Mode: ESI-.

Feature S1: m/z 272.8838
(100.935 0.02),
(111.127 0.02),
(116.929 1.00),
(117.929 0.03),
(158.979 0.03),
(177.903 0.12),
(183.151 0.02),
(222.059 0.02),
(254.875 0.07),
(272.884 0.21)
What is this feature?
Reads as inorganic or metal-containing ion. Estimated probability 0.80. RT 102 s. Collision energy 30.

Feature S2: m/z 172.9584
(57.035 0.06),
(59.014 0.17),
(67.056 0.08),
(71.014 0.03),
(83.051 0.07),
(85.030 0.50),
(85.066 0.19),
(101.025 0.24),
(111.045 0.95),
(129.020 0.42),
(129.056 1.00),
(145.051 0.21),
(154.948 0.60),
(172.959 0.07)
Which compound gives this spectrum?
Mass differences fit H2O to 154.948. No confident formula. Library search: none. The spectrum may be mixed. RT 100 s. Collision energy 30.

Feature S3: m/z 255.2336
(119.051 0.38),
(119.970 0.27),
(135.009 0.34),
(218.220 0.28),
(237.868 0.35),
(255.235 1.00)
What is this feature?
Ion formula probably C16H31O2-. The spectrum may be mixed. RT 98 s. Collision energy 30.

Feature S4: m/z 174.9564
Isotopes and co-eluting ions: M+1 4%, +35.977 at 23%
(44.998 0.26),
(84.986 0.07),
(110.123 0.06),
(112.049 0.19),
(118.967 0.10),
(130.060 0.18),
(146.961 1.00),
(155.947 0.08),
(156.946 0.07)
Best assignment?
Reads as inorganic or metal-containing ion. A better scan would help confirm this. Estimated probability 0.78. RT 105 s. Collision energy 30.

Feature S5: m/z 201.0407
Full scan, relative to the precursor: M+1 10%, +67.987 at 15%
(111.009 0.49) "C5H3O3- (loss of C3H6O3)",
(127.164 0.16),
(183.003 0.30),
(201.042 1.00) "C8H9O6- (precursor)"
What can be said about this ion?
Ion formula probably C8H9O6-. Estimated probability 0.87. RT 106 s. Collision energy 30.

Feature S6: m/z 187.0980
(119.043 0.42),
(125.061 0.39) "C7H9O2- (loss of C2H6O2)",
(125.098 1.00) "C8H13O- (loss of CH2O3)",
(129.020 0.69) "C5H5O4- (loss of C4H10)",
(130.939 0.38),
(187.098 0.52) "C9H15O4- (precursor)"
Best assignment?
C9H15O4-; most likely C9H16O4 as [M-H]-. No structure assigned. Estimated probability 0.78. The spectrum may be mixed. RT 100 s. Collision energy 30.
Structure candidates for C9H16O4 [M-H]-, most likely first: Azelaic acid, O=C(O)CCCCCCCC(=O)O, p=0.36; something else, p=0.64

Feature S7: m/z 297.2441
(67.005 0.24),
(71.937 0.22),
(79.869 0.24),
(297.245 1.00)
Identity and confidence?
Ion formula probably C18H33O3-. The spectrum may be mixed. RT 105 s. Collision energy 30.

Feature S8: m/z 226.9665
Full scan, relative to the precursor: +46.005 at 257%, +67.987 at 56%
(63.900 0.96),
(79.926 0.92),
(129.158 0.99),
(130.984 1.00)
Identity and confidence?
Reads as inorganic or metal-containing ion. Estimated probability 0.65. RT 100 s. Collision energy 30.

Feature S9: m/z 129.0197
(59.014 1.00) "C2H3O2- (loss of C3H2O2)",
(85.030 0.83) "C4H5O2- (loss of CO2)"
Best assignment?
C5H5O4-; most likely C5H6O4 as [M-H]-. No structure assigned. A better scan would help confirm this. Estimated probability 0.84. The spectrum may be mixed. RT 101 s. Collision energy 30.
Structure candidates for C5H6O4 [M-H]-, most likely first: Acetylpyruvic acid, CC(=O)CC(=O)C(=O)O, p=0.34; O=C1CCC(C(=O)O)O1, p=0.15; something else, p=0.51

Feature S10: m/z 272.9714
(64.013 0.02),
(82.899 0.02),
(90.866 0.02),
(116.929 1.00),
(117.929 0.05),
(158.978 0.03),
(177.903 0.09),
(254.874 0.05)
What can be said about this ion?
Reads as inorganic or metal-containing ion. Estimated probability 0.80. The spectrum may be mixed. RT 98 s. Collision energy 30.

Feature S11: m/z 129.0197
(57.035 0.51) "C3H5O- (loss of C2O3)",
(59.014 1.00) "C2H3O2- (loss of C3H2O2)",
(72.885 0.27),
(85.030 0.59) "C4H5O2- (loss of CO2)"
Annotation?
C5H5O4-; most likely C5H6O4 as [M-H]-. No structure assigned. Estimated probability 0.90. The spectrum may be mixed. RT 106 s. Collision energy 30.
Structure candidates for C5H6O4 [M-H]-, most likely first: Acetylpyruvic acid, CC(=O)CC(=O)C(=O)O, p=0.21; O=C1CCC(C(=O)O)O1, p=0.16; something else, p=0.63

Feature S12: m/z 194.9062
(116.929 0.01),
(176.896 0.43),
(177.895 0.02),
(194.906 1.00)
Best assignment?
Reads as inorganic or metal-containing ion. Estimated probability 0.80. RT 102 s. Collision energy 30.

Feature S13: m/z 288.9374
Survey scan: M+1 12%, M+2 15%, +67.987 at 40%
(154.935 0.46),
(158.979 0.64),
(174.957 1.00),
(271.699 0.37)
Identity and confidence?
Reads as inorganic or metal-containing ion. Estimated probability 0.65. RT 99 s. Collision energy 30.

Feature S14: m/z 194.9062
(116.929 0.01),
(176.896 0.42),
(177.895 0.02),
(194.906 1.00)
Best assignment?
Reads as inorganic or metal-containing ion. Estimated probability 0.80. RT 106 s. Collision energy 30.

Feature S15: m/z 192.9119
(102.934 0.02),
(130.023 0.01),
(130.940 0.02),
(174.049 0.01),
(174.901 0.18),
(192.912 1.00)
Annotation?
Reads as inorganic or metal-containing ion. Estimated probability 0.80. RT 100 s. Collision energy 30.

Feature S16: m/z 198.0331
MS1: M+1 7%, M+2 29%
(72.009 0.48) "C2H2NO2-",
(81.069 0.42),
(181.006 1.00) "C9H6ClO2- (loss of NH3)"
Identity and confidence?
[M-H]- of C9H10ClNO2; a weak lead is Fenclonine, NC(Cc1ccc(Cl)cc1)C(=O)O or something close to it. Likely class: Carboxylic acids and derivatives. Estimated probability 0.62. RT 101 s. Collision energy 30.
Structure candidates for C9H10ClNO2 [M-H]-, most likely first: Fenclonine, NC(Cc1ccc(Cl)cc1)C(=O)O, p=0.48; 2-Chloro-phenylalanine, NC(Cc1ccccc1Cl)C(=O)O, p=0.19; 3-chloro-phenylalanine, NC(Cc1cccc(Cl)c1)C(=O)O, p=0.15; something else, p=0.18

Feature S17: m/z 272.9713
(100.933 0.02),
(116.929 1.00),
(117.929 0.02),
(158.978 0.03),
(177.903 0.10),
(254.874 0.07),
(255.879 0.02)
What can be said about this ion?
Reads as inorganic or metal-containing ion. Estimated probability 0.80. The spectrum may be mixed. RT 102 s. Collision energy 30.

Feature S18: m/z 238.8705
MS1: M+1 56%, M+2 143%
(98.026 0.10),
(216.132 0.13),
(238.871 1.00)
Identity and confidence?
Reads as inorganic or metal-containing ion. A better scan would help confirm this. Estimated probability 0.78. RT 103 s. Collision energy 30.

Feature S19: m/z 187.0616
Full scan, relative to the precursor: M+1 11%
(55.936 0.08),
(59.014 0.12) "C2H3O2-",
(85.030 0.46) "C4H5O2-",
(97.067 0.10) "C6H9O- (loss of C2H2O4)",
(99.082 0.13) "C6H11O- (loss of C2O4)",
(101.025 0.19) "C4H5O3- (loss of C4H6O2)",
(125.061 0.61) "C7H9O2- (loss of CH2O3)",
(125.098 1.00),
(129.020 0.36) "C5H5O4- (loss of C3H6O)",
(143.072 0.59) "C7H11O3- (loss of CO2)",
(159.068 0.18) "C7H11O4- (loss of CO)",
(187.063 0.47) "C8H11O5- (precursor)"
Annotation?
C8H11O5-; most likely C8H12O5 as [M-H]-. No structure assigned. Estimated probability 0.78. RT 102 s. Collision energy 30.
Structure candidates for C8H12O5 [M-H]-, most likely first: 5-ethyl-5-hydroxy-2,2-dimethyl-1,3-dioxane-4,6-dione, CCC1(O)C(=O)OC(C)(C)OC1=O, p=0.17; 3-(2,2-dimethyl-5-oxo-1,3-dioxolan-4-yl)propanoic acid, CC1(C)OC(=O)C(CCC(=O)O)O1, p=0.11; something else, p=0.72

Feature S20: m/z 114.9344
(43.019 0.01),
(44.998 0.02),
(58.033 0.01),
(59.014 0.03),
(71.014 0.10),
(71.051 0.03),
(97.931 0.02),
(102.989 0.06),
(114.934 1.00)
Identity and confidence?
No confident formula. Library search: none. RT 98 s. Collision energy 30.

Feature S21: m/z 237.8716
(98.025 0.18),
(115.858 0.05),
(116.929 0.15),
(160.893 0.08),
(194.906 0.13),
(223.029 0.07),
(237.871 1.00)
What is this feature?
Reads as inorganic or metal-containing ion. Estimated probability 0.80. RT 99 s. Collision energy 30.

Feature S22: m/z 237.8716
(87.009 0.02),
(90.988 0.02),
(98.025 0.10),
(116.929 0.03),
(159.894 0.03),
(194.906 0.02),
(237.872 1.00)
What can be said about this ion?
Reads as inorganic or metal-containing ion. Estimated probability 0.80. RT 103 s. Collision energy 30.

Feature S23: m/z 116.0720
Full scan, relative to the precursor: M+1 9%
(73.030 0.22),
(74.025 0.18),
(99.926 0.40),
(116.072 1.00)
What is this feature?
Composition C5H10NO2-; not identified further. A better scan would help confirm this. RT 99 s. Collision energy 30.

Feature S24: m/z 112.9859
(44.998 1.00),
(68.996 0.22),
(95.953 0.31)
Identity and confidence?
Composition C2F3O2-; not identified further. Some main peaks are unassigned, so the spectrum may be mixed. RT 101 s. Collision energy 30.

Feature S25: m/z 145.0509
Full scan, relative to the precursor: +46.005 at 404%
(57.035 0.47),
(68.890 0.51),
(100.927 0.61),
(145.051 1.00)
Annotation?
Composition C6H9O4-; not identified further. RT 98 s. Collision energy 30.

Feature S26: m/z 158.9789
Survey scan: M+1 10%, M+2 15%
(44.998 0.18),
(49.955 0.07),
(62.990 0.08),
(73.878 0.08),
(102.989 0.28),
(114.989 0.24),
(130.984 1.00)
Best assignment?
Likely magnesium adduct ion: MgC3H3O6-. Estimated probability 0.86. RT 104 s. Collision energy 30.

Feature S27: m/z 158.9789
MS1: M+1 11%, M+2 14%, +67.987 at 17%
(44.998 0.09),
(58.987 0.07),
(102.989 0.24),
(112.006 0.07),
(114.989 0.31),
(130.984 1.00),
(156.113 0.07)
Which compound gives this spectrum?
Likely magnesium adduct ion: MgC3H3O6-. Estimated probability 0.86. RT 100 s. Collision energy 30.

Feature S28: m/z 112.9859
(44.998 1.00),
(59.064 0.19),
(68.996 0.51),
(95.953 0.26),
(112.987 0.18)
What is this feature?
Composition C2F3O2-; not identified further. Some main peaks are unassigned, so the spectrum may be mixed. RT 105 s. Collision energy 30.

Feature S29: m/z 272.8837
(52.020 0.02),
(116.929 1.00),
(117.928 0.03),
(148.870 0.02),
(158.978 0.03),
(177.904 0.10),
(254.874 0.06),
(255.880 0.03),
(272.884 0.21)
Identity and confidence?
Reads as inorganic or metal-containing ion. Estimated probability 0.80. RT 106 s. Collision energy 30.

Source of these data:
Mass spectrometer: Thermo Orbitrap Exploris 120
Treatment: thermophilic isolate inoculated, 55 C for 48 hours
Material: sterilized milk culture
Strain: isolate CR2
Group: thermophile
Method: negative ion mode
Run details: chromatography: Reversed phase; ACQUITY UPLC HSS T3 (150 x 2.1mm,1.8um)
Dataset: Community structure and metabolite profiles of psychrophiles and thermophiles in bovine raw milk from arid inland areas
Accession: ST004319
